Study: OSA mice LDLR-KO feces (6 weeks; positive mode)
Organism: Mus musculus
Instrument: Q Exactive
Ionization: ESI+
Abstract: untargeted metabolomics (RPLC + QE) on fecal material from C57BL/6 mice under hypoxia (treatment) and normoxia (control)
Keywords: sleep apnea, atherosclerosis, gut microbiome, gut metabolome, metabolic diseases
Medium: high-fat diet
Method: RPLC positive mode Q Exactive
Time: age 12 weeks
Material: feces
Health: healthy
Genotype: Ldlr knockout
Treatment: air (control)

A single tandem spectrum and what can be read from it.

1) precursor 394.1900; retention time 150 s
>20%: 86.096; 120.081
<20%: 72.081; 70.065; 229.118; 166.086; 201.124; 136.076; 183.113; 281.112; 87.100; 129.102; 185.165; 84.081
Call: Small ions: 120.081 C8H10N+, 86.096 C5H12N+, 72.081 C4H10N+, 70.065 C4H8N+. Possible markers: 120.081 (phenylalanine immonium), 86.096 (leucine or isoleucine immonium), 70.065 (proline immonium).
